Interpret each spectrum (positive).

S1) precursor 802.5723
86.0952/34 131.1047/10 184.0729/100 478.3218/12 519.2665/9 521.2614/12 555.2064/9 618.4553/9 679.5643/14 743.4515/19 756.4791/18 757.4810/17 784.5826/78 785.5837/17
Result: Ion formula probably C47H81NO7P+. Elutes at 13.0 min.

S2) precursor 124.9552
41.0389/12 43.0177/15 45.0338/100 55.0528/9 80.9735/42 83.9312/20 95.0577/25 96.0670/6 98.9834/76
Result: Reads as inorganic or metal-containing ion. Elutes at 13.2 min.

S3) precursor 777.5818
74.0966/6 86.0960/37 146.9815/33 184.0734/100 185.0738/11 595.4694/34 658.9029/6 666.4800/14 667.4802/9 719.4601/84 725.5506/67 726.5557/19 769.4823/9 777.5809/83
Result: Ion formula probably C42H83NO9P+. What was isolated is the M+1 isotope of that ion. Elutes at 13.4 min.

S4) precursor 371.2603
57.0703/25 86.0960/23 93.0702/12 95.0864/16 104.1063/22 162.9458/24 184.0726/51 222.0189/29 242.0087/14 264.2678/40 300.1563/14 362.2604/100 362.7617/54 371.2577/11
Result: Low-mass fragments fit 104.1063 C5H14NO+, 95.0864 C7H11+, 93.0702 C7H9+, 86.0960 C5H12N+, 57.0703 C4H9+. Elutes at 13.4 min.

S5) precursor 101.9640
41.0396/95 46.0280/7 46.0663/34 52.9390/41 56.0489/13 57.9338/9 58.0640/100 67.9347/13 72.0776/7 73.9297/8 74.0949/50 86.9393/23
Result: Not annotated. Elutes at 13.5 min.

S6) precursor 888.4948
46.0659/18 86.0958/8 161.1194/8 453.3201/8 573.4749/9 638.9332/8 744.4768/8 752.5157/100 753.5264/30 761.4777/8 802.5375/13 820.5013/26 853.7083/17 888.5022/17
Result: Low-mass fragments fit 86.0958 C5H12N+, 46.0659 C2H8N+. Elutes at 13.3 min.

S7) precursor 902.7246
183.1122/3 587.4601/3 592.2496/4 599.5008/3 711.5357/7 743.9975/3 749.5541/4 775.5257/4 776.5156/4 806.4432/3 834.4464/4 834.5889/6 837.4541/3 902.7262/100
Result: Ion formula probably C58H96NO6+. Elutes at 13.2 min.

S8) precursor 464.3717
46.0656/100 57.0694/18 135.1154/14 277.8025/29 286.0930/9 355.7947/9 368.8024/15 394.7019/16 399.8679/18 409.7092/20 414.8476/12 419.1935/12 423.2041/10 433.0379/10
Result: Low-mass fragments fit 57.0694 C4H9+, 46.0656 C2H8N+. Elutes at 13.1 min.

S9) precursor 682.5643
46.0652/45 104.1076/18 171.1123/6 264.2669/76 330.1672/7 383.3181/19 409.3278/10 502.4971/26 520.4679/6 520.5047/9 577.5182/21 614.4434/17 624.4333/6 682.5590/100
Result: Probably HexCer 34:1;O2, C40H77NO8, as [M+H-H2O]+. Elutes at 13.0 min.
Assigned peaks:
- m/z 682.5590 C40H76NO7+ (precursor)
- m/z 577.5182 C37H69O4+
- m/z 520.5047 C34H66NO2+
- m/z 520.4679 C33H62NO3+
- m/z 502.4971 C34H64NO+
- m/z 409.3278 C25H45O4+
- m/z 264.2669 C18H34N+
- m/z 104.1076 C5H14NO+
- m/z 46.0652 C2H8N+

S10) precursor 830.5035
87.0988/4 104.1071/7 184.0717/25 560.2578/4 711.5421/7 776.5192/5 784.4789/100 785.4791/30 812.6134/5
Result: Precursor loses CH3NO to 785.4791. Low-mass fragments fit 104.1071 C5H14NO+. Elutes at 13.2 min.

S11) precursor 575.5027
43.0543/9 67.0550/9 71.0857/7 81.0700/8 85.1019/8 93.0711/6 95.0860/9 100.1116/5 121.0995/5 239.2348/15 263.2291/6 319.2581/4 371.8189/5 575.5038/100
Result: Ion formula probably C37H67O4+. Elutes at 13.5 min.
Assigned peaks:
- m/z 575.5038 C37H67O4+ (precursor)
- m/z 239.2348 C16H31O+
- m/z 95.0860 C7H11+
- m/z 85.1019 C6H13+
- m/z 81.0700 C6H9+
- m/z 71.0857 C5H11+
- m/z 67.0550 C5H7+
- m/z 43.0543 C3H7+

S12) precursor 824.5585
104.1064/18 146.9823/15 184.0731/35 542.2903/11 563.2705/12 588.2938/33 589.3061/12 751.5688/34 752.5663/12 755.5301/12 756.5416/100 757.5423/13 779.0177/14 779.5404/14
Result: Low-mass fragments fit 104.1064 C5H14NO+. Elutes at 13.6 min.

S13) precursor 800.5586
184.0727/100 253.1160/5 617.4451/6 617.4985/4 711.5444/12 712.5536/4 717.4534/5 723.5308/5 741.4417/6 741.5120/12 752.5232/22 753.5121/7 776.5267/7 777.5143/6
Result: Ion formula probably C47H79NO7P+. Elutes at 13.2 min.
Assigned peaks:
- m/z 741.5120 C44H72NO6P+•
- m/z 723.5308 C42H76O7P+ loss of C5H3N
- m/z 711.5444 C45H76O4P+ loss of C2H3NO3
- m/z 184.0727 C5H15NO4P+

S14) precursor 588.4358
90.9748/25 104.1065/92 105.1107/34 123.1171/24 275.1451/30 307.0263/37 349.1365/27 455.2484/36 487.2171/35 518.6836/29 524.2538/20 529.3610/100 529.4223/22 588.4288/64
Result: Precursor loses C3H9N to 529.3610. Low-mass fragments fit 123.1171 C9H15+, 104.1065 C5H14NO+. Elutes at 13.1 min.

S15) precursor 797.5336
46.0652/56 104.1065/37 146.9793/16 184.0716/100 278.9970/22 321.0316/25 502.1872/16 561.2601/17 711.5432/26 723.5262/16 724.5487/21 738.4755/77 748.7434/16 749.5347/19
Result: Low-mass fragments fit 104.1065 C5H14NO+, 46.0652 C2H8N+. Elutes at 13.2 min.

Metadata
Sample origin: Homo sapiens
Mass spectrometer: 6545 Q-TOF LC/MS
Dose: 5 uL injection
Method: reversed-phase LC
Data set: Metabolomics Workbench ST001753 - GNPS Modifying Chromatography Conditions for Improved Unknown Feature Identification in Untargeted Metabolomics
